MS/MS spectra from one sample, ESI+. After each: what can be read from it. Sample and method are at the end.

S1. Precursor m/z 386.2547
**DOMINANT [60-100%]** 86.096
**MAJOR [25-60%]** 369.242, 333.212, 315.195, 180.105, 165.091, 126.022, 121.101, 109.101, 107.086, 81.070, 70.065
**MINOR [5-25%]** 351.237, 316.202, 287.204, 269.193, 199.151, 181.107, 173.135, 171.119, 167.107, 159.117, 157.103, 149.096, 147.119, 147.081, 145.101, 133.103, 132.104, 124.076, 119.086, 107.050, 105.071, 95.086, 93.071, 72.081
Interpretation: Best ion formula, uncertain: C20H36NO6+. Retention 194 s.
Peaks:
  315.195 C20H27O3+ (H9NO3 lost)
  167.107 C10H15O2+
  165.091 C10H13O2+
  159.117 C12H15+
  149.096 C10H13O+
  147.081 C10H11O+
  145.101 C11H13+
  121.101 C9H13+
  119.086 C9H11+
  109.101 C8H13+
  107.086 C8H11+
  107.050 C7H7O+
  105.071 C8H9+
  95.086 C7H11+
  93.071 C7H9+
  81.070 C6H9+

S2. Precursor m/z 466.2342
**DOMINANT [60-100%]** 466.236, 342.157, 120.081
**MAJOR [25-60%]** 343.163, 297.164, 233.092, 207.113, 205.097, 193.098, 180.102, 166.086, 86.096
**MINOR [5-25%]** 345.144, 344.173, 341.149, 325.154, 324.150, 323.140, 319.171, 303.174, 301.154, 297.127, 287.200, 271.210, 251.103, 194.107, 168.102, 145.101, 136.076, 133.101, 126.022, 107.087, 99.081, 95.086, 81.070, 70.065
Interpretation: Fragments with one fitting formula: 145.101 C11H13+, 133.101 C10H13+, 120.081 C8H10N+, 107.087 C8H11+, 95.086 C7H11+, 86.096 C5H12N+, 81.070 C6H9+, 70.065 C4H8N+. Possible markers: 120.081 (phenylalanine immonium), 86.096 (leucine or isoleucine immonium). Tentative formulas, best first: C26H32N3O5+ 0.20. Retention 195 s.

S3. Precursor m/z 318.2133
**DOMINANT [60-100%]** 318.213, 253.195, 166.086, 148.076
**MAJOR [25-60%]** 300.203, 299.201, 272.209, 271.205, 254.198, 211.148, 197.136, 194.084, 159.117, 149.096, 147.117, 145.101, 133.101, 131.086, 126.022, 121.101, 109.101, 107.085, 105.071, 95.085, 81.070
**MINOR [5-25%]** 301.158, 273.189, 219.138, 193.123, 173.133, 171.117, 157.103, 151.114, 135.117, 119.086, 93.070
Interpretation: Best ion formula, uncertain: C20H29O3+. The selected precursor is its M+1 isotope peak. Retention 195 s.

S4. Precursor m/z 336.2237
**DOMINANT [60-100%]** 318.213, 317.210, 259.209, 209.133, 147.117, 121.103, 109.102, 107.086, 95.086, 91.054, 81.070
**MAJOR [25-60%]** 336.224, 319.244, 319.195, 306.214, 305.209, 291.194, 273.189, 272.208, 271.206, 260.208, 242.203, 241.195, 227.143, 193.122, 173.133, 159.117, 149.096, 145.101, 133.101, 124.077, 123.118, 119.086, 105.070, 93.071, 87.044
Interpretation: Best ion formula, uncertain: C20H31O4+. The selected precursor is its M+1 isotope peak. Retention 196 s.

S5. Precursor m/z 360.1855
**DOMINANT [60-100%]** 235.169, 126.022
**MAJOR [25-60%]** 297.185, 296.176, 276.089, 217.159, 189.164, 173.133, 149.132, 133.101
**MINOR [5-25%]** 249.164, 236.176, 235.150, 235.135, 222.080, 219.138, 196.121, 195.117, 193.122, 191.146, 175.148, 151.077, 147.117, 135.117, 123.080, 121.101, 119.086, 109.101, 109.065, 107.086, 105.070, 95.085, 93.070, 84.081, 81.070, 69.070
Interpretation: Ion C17H30NO5S+, likely [M+H]+ of C17H29NO5S; structure open. Retention 196 s.
Peaks:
  276.089 C11H18NO5S+ (C6H12 lost)
  235.169 C15H23O2+ (C2H7NO3S lost)
  235.150 C15H23S+ (C2H7NO5 lost)
  222.080 C8H16NO4S+ (C9H14O lost)
  219.138 C14H19O2+ (C3H11NO3S lost)
  217.159 C15H21O+ (C2H9NO4S lost)
  195.117 C15H15+ (C2H15NO5S lost)
  193.122 C12H17O2+ (C5H13NO3S lost)
  191.146 C10H23OS+ (C7H7NO4 lost)
  189.164 C14H21+ (C3H9NO5S lost)
  175.148 C13H19+ (C4H11NO5S lost)
  173.133 C13H17+ (C4H13NO5S lost)
  151.077 C6H15O2S+
  149.132 C11H17+
  147.117 C11H15+
  135.117 C10H15+
  133.101 C10H13+
  126.022 C2H8NO3S+
  123.080 C8H11O+
  121.101 C9H13+
  119.086 C9H11+
  109.101 C8H13+
  109.065 C7H9O+
  107.086 C8H11+
  105.070 C8H9+
  95.085 C7H11+
  93.070 C7H9+
  84.081 C5H10N+
  81.070 C6H9+
  69.070 C5H9+

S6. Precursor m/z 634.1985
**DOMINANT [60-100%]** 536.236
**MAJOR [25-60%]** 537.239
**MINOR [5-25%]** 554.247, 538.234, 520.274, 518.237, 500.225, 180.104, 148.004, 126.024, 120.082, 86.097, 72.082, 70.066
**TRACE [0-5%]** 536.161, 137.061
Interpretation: Fragments with one fitting formula: 86.097 C5H12N+, 72.082 C4H10N+, 70.066 C4H8N+. Retention 196 s.

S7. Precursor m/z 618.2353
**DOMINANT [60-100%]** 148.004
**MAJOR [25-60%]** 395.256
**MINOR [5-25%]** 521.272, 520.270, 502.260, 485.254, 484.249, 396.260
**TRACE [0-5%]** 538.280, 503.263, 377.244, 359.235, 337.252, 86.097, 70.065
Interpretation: Tentatively 3-Sulfocholyltaurine, CC(CCC(=O)NCCS(=O)(=O)O)C1CCC2C3C(O)CC4CC(OS(=O)(=O)O)CCC4(C)C3CC(O)C12C or a related isomer (C26H45NO10S2, [M+Na]+). Class: Steroids and steroid derivatives. Retention 197 s.
Possible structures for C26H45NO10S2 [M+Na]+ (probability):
  3-Sulfocholyltaurine, CC(CCC(=O)NCCS(=O)(=O)O)C1CCC2C3C(O)CC4CC(OS(=O)(=O)O)CCC4(C)C3CC(O)C12C, p=0.14
  CC(CCC(=O)NCCS(=O)(=O)O)C1CCC2C3C(OS(=O)(=O)O)CC4CC(O)CCC4(C)C3CC(O)C12C, p=0.09
  CC(CCC(=O)NCCS(=O)(=O)O)C1CCC2C3C(OS(=O)(=O)O)C(O)C4CC(O)CCC4(C)C3CCC12C, p=0.07
  something else, p=0.70
Peaks:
  538.280 C26H45NNaO7S+ (SO3 lost)
  520.270 C26H43NNaO6S+ (H2O4S lost)
  86.097 C5H12N+
  70.065 C4H8N+

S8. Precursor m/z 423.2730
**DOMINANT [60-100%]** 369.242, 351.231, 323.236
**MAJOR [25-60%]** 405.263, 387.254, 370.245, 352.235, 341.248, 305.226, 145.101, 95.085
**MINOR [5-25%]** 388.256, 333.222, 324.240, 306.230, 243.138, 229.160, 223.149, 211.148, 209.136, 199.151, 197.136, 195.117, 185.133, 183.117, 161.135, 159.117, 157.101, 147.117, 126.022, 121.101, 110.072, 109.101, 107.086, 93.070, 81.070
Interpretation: Losses from the precursor: H2O to 405.263, 2 H2O to 387.254, 3 H2O to 369.242. Fragments with one fitting formula: 159.117 C12H15+, 157.101 C12H13+, 147.117 C11H15+, 145.101 C11H13+, 121.101 C9H13+, 109.101 C8H13+, 107.086 C8H11+, 95.085 C7H11+, 93.070 C7H9+, 81.070 C6H9+. Retention 197 s.

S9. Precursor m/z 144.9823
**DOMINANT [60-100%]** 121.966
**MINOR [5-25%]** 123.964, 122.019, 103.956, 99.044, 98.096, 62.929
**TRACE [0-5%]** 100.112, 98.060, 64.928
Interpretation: Reads as inorganic or metal-containing ion. Retention 198 s.

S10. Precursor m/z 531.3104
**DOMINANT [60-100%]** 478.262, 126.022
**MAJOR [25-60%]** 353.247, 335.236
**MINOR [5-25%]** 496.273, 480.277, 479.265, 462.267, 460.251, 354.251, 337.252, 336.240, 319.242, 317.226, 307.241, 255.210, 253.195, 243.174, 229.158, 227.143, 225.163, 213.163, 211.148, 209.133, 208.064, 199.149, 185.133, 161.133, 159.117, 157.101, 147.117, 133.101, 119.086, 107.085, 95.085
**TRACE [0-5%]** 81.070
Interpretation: Best ion formula, uncertain: C26H47N2O7S+. Class: Steroids and steroid derivatives. Retention 198 s.
Possible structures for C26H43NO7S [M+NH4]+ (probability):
  CC(CCC(=O)NCCS(=O)(=O)O)C1CCC2C3C(=O)C(O)C4CC(O)CCC4(C)C3CCC12C (in silico), p=0.14
  something else, p=0.86
Peaks:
  496.273 C26H42NO6S+ (H2O + NH3 lost)
  478.262 C26H40NO5S+ (2 H2O + NH3 lost)
  460.251 C26H38NO4S+ (H9NO3 lost)
  255.210 C19H27+
  253.195 C19H25+
  243.174 C17H23O+
  229.158 C16H21O+
  227.143 C16H19O+
  225.163 C17H21+
  213.163 C16H21+
  211.148 C16H19+
  208.064 C7H14NO4S+
  199.149 C15H19+
  185.133 C14H17+
  161.133 C12H17+
  159.117 C12H15+
  157.101 C12H13+
  147.117 C11H15+
  133.101 C10H13+
  126.022 C2H8NO3S+
  119.086 C9H11+
  107.085 C8H11+
  95.085 C7H11+
  81.070 C6H9+

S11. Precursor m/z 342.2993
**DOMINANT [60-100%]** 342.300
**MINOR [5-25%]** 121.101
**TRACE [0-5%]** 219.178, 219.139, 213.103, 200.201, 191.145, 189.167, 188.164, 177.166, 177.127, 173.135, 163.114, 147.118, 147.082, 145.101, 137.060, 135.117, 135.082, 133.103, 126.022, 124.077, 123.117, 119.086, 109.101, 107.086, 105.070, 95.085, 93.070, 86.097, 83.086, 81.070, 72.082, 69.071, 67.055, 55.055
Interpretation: Best ion formula, uncertain: C20H40NO3+. Retention 200 s.
Peaks:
  342.300 precursor
  200.201 C12H26NO+ (C8H14O2 lost)
  188.164 C10H22NO2+ (C10H18O lost)
  177.127 C12H17O+ (C8H23NO2 lost)
  145.101 C11H13+ (C9H27NO3 lost)
  137.060 C8H9O2+
  135.117 C10H15+
  123.117 C9H15+
  121.101 C9H13+
  119.086 C9H11+
  109.101 C8H13+
  107.086 C8H11+
  105.070 C8H9+
  95.085 C7H11+
  93.070 C7H9+
  86.097 C5H12N+
  83.086 C6H11+
  81.070 C6H9+
  72.082 C4H10N+
  69.071 C5H9+
  67.055 C5H7+
  55.055 C4H7+

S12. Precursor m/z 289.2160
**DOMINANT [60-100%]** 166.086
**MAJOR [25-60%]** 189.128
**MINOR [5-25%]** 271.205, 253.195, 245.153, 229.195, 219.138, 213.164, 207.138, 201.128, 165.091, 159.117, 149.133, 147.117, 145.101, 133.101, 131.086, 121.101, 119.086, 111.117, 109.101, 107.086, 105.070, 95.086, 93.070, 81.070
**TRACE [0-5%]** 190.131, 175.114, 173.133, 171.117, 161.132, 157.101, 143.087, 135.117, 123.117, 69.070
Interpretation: The ion is C19H29O2+. A better scan would help confirm this. Retention 201 s.
Peaks:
  271.205 C19H27O+ (H2O lost)
  253.195 C19H25+ (2 H2O lost)
  245.153 C16H21O2+ (C3H8 lost)
  229.195 C17H25+ (C2H4O2 lost)
  219.138 C14H19O2+ (C5H10 lost)
  213.164 C16H21+ (C3H8O2 lost)
  207.138 C13H19O2+ (C6H10 lost)
  201.128 C14H17O+ (C5H12O lost)
  189.128 C13H17O+ (C6H12O lost)
  171.117 C13H15+ (C6H14O2 lost)
  165.091 C10H13O2+ (C9H16 lost)
  161.132 C12H17+ (C7H12O2 lost)
  159.117 C12H15+ (C7H14O2 lost)
  157.101 C12H13+ (C7H16O2 lost)
  149.133 C11H17+ (C8H12O2 lost)
  147.117 C11H15+ (C8H14O2 lost)
  145.101 C11H13+ (C8H16O2 lost)
  133.101 C10H13+ (C9H16O2 lost)
  131.086 C10H11+ (C9H18O2 lost)
  121.101 C9H13+ (C10H16O2 lost)
  119.086 C9H11+ (C10H18O2 lost)
  111.117 C8H15+ (C11H14O2 lost)
  109.101 C8H13+ (C11H16O2 lost)
  107.086 C8H11+ (C11H18O2 lost)
  105.070 C8H9+ (C11H20O2 lost)
  95.086 C7H11+ (C12H18O2 lost)
  93.070 C7H9+ (C12H20O2 lost)
  81.070 C6H9+

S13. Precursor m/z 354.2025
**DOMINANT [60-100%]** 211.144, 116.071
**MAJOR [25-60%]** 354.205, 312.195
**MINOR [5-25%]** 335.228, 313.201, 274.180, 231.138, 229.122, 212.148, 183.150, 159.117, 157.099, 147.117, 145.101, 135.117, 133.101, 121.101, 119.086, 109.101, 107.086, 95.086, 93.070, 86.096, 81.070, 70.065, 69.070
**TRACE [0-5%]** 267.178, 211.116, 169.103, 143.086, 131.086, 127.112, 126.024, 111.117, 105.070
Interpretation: Ion C17H28N3O5+, likely [M+H]+ of C17H27N3O5; structure open. Retention 201 s.
Peaks:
  354.205 precursor
  231.138 C15H19O2+ (C2H9N3O3 lost)
  229.122 C15H17O2+ (C2H11N3O3 lost)
  211.144 C11H19N2O2+ (C6H9NO3 lost)
  183.150 C10H19N2O+ (C7H9NO4 lost)
  159.117 C12H15+ (C5H13N3O5 lost)
  147.117 C11H15+
  145.101 C11H13+
  143.086 C11H11+
  135.117 C10H15+
  133.101 C10H13+
  131.086 C10H11+
  127.112 C8H15O+
  121.101 C9H13+
  119.086 C9H11+
  116.071 C5H10NO2+
  111.117 C8H15+
  109.101 C8H13+
  107.086 C8H11+
  105.070 C8H9+
  95.086 C7H11+
  93.070 C7H9+
  86.096 C5H12N+
  81.070 C6H9+
  70.065 C4H8N+
  69.070 C5H9+

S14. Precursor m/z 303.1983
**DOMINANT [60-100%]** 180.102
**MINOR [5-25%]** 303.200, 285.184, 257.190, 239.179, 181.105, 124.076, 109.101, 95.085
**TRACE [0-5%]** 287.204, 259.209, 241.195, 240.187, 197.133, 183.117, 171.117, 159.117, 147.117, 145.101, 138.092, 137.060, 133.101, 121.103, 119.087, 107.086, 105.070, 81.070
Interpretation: The ion is C19H27O3+. Much of the strong signal is not assigned to this ion. Retention 203 s.

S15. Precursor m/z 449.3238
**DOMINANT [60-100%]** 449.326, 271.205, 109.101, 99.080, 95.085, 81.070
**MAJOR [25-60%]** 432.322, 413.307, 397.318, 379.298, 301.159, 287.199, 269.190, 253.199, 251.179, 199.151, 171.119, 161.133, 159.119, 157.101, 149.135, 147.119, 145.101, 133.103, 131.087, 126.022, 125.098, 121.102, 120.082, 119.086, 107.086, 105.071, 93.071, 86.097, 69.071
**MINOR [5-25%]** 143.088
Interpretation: Fragments with one fitting formula: 161.133 C12H17+, 157.101 C12H13+, 145.101 C11H13+, 121.102 C9H13+, 119.086 C9H11+, 109.101 C8H13+, 107.086 C8H11+, 105.071 C8H9+, 95.085 C7H11+, 93.071 C7H9+, 86.097 C5H12N+, 81.070 C6H9+, 69.071 C5H9+. Possible markers: 86.097 (leucine or isoleucine immonium). Retention 203 s.

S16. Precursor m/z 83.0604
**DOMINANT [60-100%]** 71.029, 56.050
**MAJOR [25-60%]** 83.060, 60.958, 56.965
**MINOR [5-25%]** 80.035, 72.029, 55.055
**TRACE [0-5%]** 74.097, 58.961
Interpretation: The ion is C4H7N2+. A better scan would help confirm this. Much of the strong signal is not assigned to this ion. Retention 203 s.

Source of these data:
Organism: Mus musculus
Acquired on: Q-Exactive
Preparation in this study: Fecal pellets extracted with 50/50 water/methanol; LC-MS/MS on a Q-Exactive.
Medium: high-fat diet
Cage: 4
Dose: 8 weeks
Treatment: room air control
Material: feces
Setting: On counter
Genotype: LDLR knockout
Time: collection 7
Latitude and longitude as deposited: 32.84 N, 117.26 W
Extract: 50/50 water/methanol
Study: Mouse Fecal Metabolites
